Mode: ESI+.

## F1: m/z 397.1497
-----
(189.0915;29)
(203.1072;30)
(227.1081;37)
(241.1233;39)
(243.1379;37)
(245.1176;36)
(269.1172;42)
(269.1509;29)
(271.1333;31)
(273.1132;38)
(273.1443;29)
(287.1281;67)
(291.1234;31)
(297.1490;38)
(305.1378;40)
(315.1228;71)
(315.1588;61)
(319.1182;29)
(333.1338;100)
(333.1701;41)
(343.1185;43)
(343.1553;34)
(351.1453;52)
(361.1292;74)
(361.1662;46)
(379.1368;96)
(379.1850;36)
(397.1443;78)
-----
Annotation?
Formula: undetermined. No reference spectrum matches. Elutes at 4.8 min.

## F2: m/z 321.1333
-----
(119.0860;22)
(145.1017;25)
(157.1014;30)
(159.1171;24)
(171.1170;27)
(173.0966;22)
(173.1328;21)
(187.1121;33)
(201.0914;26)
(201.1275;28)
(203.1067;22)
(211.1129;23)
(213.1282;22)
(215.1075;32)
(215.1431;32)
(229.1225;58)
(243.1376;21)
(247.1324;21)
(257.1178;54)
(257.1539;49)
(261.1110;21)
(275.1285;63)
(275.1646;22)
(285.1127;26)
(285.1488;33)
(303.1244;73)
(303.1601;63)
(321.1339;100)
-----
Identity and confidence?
Low-mass fragments fit 173.1328 C13H17+, 171.1170 C13H15+, 159.1171 C12H15+, 157.1014 C12H13+, 145.1017 C11H13+, 119.0860 C9H11+. Formula: undetermined. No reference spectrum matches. Elutes at 4.9 min.

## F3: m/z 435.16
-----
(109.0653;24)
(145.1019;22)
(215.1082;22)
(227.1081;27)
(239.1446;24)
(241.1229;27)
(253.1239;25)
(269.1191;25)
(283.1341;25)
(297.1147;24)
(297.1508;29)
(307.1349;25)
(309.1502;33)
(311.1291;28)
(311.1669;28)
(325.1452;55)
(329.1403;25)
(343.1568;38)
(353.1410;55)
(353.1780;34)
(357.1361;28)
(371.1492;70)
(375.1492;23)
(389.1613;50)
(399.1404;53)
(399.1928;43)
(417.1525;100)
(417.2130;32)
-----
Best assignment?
Likely metal adduct ion. Elutes at 4.9 min.

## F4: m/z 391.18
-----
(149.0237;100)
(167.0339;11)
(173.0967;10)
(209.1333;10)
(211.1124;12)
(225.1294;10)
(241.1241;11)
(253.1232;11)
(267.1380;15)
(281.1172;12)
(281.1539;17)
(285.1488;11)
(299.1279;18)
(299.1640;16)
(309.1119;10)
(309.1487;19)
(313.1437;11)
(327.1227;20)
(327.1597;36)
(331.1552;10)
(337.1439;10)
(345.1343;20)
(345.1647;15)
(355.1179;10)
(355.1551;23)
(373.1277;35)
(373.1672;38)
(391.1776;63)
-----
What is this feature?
Formula: undetermined. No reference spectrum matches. Elutes at 5.2 min.

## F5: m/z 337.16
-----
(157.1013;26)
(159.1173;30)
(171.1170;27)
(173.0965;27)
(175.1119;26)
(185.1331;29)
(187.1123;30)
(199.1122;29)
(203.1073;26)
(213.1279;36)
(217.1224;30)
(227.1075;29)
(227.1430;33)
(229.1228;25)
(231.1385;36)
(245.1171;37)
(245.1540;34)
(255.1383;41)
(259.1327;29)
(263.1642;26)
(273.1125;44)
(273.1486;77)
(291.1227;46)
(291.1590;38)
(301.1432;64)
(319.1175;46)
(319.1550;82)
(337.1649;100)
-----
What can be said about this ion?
Reads as calcium adduct ion (CaC13H31NO4S+). Elutes at 5.3 min.

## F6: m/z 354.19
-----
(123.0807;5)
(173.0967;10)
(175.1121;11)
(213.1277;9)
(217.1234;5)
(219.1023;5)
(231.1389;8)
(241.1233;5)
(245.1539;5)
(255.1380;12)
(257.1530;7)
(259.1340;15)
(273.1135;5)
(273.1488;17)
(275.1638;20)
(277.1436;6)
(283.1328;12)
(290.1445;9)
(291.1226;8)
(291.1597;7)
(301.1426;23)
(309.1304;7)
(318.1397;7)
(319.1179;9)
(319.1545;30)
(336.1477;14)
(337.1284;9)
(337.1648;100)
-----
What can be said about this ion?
Low-mass fragments fit 123.0807 C8H11O+. Formula: undetermined. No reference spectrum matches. Elutes at 5.3 min.

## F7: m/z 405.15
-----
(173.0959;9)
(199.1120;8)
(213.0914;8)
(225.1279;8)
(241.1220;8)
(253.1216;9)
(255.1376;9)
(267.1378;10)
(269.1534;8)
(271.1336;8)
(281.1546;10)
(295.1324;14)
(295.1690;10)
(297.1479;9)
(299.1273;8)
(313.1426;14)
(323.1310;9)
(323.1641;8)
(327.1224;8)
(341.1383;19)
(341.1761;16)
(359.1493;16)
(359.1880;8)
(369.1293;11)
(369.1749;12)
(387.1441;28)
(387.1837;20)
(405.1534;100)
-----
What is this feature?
Likely metal adduct ion. Elutes at 5.2 min.

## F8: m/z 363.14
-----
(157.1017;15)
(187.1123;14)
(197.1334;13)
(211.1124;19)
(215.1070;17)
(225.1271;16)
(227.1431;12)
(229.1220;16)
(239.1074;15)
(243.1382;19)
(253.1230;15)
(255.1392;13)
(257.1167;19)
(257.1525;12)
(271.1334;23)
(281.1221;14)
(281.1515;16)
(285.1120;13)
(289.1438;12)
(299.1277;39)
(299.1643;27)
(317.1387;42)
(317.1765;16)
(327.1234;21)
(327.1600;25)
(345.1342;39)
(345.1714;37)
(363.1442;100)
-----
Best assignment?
Low-mass fragments fit 157.1017 C12H13+. Formula: undetermined. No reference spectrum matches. Elutes at 5.0 min.

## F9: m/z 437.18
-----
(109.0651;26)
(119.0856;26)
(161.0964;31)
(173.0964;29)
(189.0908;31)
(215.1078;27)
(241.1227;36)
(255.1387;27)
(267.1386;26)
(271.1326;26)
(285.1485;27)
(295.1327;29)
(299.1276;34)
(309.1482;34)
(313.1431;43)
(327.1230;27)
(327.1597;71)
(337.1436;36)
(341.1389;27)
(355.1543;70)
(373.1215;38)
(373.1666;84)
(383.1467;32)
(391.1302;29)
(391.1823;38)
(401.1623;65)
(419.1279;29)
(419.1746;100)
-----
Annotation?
Low-mass fragments fit 119.0856 C9H11+, 109.0651 C7H9O+. Formula: undetermined. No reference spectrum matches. Elutes at 5.1 min.

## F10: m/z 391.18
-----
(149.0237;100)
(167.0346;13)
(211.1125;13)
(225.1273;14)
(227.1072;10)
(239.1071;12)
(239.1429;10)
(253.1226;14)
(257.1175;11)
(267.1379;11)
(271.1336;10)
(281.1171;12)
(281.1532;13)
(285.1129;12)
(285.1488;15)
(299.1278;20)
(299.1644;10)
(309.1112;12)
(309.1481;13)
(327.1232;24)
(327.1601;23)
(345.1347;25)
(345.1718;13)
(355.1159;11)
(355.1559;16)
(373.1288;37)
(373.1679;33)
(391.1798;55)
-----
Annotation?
Formula: undetermined. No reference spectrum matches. Elutes at 4.8 min.

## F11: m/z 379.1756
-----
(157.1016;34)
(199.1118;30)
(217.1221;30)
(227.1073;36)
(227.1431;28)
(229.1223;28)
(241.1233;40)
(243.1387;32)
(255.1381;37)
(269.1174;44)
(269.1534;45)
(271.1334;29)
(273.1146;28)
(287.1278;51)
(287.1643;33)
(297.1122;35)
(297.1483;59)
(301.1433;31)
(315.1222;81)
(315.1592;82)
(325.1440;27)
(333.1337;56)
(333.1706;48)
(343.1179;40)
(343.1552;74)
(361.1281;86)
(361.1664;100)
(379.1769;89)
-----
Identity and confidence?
Low-mass fragments fit 157.1016 C12H13+. Formula: undetermined. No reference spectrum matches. Elutes at 5.1 min.

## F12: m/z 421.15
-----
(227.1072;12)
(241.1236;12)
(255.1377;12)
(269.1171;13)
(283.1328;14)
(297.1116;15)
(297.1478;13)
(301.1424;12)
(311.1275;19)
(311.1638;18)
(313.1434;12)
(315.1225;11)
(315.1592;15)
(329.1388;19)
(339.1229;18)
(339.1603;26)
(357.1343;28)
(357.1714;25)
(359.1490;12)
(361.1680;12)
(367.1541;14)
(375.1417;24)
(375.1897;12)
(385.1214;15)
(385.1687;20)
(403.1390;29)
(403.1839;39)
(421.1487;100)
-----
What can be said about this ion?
Formula: undetermined. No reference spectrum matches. Elutes at 4.9 min.

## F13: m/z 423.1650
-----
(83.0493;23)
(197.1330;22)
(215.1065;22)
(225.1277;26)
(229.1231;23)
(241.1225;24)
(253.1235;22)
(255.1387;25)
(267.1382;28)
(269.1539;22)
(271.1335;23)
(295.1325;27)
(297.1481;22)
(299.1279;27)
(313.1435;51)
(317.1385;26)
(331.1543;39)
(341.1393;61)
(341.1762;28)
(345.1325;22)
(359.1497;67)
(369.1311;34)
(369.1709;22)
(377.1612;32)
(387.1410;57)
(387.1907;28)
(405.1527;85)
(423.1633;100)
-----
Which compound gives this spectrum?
Low-mass fragments fit 83.0493 C5H7O+. Formula: undetermined. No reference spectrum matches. Elutes at 5.1 min.

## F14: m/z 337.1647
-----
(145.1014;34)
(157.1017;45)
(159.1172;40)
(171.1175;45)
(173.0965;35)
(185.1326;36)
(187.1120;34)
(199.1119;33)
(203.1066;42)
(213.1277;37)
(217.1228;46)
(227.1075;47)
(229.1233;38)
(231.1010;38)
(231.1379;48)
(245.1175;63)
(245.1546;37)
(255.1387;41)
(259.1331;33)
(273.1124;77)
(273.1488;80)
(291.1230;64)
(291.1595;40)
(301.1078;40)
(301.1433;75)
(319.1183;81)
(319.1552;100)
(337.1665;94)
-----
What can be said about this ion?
Low-mass fragments fit 171.1175 C13H15+, 159.1172 C12H15+, 157.1017 C12H13+, 145.1014 C11H13+. Formula: undetermined. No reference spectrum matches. Elutes at 5.0 min.

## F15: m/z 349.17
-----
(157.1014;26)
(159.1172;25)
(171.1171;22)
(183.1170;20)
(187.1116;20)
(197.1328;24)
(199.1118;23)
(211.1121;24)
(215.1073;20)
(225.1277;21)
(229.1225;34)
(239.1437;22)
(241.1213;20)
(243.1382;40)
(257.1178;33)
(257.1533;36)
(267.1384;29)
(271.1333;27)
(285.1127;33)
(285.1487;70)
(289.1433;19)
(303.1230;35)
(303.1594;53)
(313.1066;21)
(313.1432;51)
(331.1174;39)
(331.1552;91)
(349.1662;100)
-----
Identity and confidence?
Low-mass fragments fit 159.1172 C12H15+, 157.1014 C12H13+. Formula: undetermined. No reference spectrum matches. Elutes at 5.3 min.

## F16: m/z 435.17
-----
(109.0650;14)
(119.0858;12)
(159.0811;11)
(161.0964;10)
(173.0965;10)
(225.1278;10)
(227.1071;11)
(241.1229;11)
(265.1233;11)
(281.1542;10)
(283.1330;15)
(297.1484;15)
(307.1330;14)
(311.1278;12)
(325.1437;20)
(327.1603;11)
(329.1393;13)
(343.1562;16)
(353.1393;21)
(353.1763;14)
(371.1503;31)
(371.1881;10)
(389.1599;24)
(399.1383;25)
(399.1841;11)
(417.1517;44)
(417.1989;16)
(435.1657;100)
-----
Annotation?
Low-mass fragments fit 119.0858 C9H11+, 109.0650 C7H9O+. Formula: undetermined. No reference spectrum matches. Elutes at 5.0 min.

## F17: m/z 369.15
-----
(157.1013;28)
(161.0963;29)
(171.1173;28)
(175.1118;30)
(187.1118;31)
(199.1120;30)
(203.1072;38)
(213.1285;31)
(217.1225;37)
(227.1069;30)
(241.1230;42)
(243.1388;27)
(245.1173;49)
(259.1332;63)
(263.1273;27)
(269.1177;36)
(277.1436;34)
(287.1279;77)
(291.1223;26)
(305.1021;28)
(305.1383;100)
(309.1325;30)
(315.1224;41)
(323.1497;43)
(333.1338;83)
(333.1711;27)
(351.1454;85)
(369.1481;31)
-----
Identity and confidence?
Low-mass fragments fit 171.1173 C13H15+, 157.1013 C12H13+. Formula: undetermined. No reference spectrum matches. Elutes at 4.8 min.

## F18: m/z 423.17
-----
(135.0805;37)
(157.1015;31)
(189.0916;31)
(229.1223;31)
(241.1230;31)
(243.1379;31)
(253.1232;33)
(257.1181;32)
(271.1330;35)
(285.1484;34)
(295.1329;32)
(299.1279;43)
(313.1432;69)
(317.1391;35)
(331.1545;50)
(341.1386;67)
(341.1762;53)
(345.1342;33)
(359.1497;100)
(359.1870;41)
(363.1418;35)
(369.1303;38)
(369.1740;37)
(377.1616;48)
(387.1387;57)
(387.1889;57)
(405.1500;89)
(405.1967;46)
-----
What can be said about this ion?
Likely metal adduct ion. Elutes at 5.3 min.

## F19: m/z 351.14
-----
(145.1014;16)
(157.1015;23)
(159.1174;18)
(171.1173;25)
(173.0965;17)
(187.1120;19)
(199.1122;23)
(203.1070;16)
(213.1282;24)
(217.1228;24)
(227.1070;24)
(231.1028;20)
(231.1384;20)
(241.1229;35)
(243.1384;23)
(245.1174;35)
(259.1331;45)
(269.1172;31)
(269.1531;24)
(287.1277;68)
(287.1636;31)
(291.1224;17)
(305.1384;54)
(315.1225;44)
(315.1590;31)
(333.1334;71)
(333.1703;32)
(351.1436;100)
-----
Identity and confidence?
Reads as calcium adduct ion (CaC18H28O2Cl+). Elutes at 5.1 min.

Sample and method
Source given for the study: environmental samples
Mass spectrometer: Q Exactive
Preparation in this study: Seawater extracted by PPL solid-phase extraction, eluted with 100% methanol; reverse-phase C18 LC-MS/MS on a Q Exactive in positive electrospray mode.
Latitude and longitude as deposited: 34.85 N, 121.45 W
Method: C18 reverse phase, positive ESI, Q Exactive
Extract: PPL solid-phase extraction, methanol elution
Material: seawater dissolved organic matter
Study: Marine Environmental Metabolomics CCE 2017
